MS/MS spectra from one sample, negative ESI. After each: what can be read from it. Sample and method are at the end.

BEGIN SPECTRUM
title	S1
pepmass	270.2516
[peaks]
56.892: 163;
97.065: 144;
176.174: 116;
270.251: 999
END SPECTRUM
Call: Best ion formula, uncertain: C17H33O2-. The selected precursor is its M+1 isotope peak. Eluted at 4.6 min. Energy setting: 30.

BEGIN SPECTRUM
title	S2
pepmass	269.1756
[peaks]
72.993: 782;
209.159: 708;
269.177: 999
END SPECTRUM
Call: Best ion formula, uncertain: C15H25O4-. A better scan would help confirm this. Confidence 0.85. The spectrum may be mixed. Eluted at 4.6 min. Energy setting: 30.
Peaks: 72.993 = C2HO3- | 269.177 = C15H25O4- precursor

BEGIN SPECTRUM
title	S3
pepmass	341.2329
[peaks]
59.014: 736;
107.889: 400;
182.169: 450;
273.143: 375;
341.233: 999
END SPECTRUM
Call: Best ion formula, uncertain: C19H33O5-. The spectrum may be mixed. Eluted at 4.6 min. Energy setting: 30.

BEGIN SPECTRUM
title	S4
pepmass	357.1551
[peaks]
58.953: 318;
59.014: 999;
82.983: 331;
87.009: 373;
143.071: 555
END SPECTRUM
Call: Best ion formula, uncertain: C17H25O8-. Confidence 0.54. The spectrum may be mixed. Eluted at 4.6 min. Energy setting: 30.
Peaks: 59.014 = C2H3O2- | 87.009 = C3H3O3- | 143.071 = C7H11O3-

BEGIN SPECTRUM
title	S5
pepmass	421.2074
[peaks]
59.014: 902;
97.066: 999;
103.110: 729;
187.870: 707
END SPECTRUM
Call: Best ion formula, uncertain: C19H33O10-. This ion alone may not settle the call. Confidence 0.88. Eluted at 4.6 min. Energy setting: 30.
Peaks: 59.014 = C2H3O2- | 97.066 = C6H9O-

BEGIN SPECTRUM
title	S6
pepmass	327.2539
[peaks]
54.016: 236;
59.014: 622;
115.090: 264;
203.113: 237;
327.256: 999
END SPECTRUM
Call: Best ion formula, uncertain: C19H35O4-. The spectrum may be mixed. Eluted at 4.6 min. Energy setting: 30.

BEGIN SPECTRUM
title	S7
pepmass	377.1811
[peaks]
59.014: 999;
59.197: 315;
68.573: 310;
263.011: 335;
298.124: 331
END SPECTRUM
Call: Best ion formula, uncertain: C17H29O9-. Some main peaks are unassigned, so the spectrum may be mixed. Eluted at 4.6 min. Energy setting: 30.

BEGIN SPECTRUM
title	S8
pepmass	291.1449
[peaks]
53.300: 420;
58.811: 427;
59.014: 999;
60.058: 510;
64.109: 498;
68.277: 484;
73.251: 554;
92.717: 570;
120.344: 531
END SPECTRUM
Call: Composition C13H23O7-; not identified further. This ion alone may not settle the call. Some main peaks are unassigned, so the spectrum may be mixed. Eluted at 4.6 min. Energy setting: 30.

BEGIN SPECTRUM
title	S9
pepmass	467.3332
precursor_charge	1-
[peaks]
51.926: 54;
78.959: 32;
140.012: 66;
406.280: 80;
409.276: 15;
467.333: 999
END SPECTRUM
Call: Best ion formula, uncertain: C23H49NO6P-. The selected precursor is its M+1 isotope peak. Eluted at 4.6 min. Energy setting: 30.

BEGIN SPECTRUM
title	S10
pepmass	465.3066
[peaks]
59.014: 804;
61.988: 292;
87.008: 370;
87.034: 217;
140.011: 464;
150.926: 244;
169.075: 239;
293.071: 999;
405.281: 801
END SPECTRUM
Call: No annotation. The spectrum may be mixed. Eluted at 4.6 min. Energy setting: 30.

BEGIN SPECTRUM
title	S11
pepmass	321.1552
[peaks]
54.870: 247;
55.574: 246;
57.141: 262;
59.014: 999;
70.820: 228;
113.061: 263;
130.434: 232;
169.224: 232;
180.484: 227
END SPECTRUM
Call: Best ion formula, uncertain: C14H25O8-. A better scan would help confirm this. Some main peaks are unassigned, so the spectrum may be mixed. Eluted at 4.6 min. Energy setting: 30.

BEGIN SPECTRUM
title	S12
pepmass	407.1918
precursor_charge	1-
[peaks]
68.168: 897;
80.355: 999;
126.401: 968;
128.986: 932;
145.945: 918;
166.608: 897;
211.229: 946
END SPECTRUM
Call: Best ion formula, uncertain: C18H31O10-. A better scan would help confirm this. Some main peaks are unassigned, so the spectrum may be mixed. Eluted at 4.6 min. Energy setting: 30.

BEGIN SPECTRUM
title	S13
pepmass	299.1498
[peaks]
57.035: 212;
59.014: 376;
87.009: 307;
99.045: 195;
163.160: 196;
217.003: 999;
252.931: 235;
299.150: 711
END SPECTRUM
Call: Best ion formula, uncertain: C15H23O6-. This ion alone may not settle the call. The spectrum may be mixed. Eluted at 4.6 min. Energy setting: 30.

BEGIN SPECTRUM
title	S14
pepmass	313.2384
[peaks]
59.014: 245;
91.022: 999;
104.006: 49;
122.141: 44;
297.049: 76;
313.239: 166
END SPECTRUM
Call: Best ion formula, uncertain: C18H33O4-. A better scan would help confirm this. Some main peaks are unassigned, so the spectrum may be mixed. The spectrum may be mixed. Eluted at 4.6 min. Energy setting: 30.

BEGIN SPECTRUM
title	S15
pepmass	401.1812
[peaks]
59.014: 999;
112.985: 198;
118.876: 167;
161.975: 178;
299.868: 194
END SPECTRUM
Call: Composition C19H29O9-; not identified further. A better scan would help confirm this. Confidence 0.96. The spectrum may be mixed. Eluted at 4.6 min. Energy setting: 30.
Peaks: 59.014 = C2H3O2-

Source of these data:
Source: Caenorhabditis elegans
MS platform: Thermo Orbitrap ID-X Tribrid
Preparation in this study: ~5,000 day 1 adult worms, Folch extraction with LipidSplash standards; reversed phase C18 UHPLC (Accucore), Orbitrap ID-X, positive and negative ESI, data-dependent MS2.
Material: whole worms (day 1 adults)
Genotype: osm-8(dr170) mutant
Method: negative mode lipidomics, C18
Medium: NGM plates with OP50, 51 mM NaCl
Time: day 1 adult
Project: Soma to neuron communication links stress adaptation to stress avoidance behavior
